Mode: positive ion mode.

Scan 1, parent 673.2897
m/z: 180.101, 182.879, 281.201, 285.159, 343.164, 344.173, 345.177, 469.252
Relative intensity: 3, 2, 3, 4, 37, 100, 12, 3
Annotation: Candidate ion formulas, none certain: C41H41N2O7+ 0.16. RT = 203 s

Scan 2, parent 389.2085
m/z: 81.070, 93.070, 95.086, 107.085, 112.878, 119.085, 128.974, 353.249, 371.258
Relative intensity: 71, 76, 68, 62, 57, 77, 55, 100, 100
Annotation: Likely formula C21H34O4 ([M+K]+, ion C21H34KO4+). Another ion of the same compound would help confirm this. RT = 241 s

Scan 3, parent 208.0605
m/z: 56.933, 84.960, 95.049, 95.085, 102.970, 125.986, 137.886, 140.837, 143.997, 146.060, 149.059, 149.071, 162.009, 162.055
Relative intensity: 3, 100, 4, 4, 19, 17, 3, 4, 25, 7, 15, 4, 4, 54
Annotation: Losses from the precursor: CH2O2 to 162.055. Likely formula C10H9NO4 ([M+H]+, ion C10H10NO4+). Some main peaks are unassigned, so the spectrum may be mixed. RT = 337 s

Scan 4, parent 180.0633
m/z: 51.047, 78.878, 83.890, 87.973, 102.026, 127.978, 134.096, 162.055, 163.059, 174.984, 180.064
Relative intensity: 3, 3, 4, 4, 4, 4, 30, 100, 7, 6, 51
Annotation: Ion formula probably C7H11NNaO3+. Another ion of the same compound would help confirm this. RT = 32 s

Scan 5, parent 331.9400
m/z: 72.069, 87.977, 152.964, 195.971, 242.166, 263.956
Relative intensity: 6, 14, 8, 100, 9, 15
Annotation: Reads as inorganic or metal-containing ion. RT = 673 s

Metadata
Organism: Rattus
Instrument: Q Exactive
Preparation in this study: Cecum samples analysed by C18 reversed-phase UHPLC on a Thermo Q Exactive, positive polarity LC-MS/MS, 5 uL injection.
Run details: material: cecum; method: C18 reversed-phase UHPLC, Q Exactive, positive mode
Data set: SEED - Rat Cecum
Tags: SEED, CMI, rat, cecum
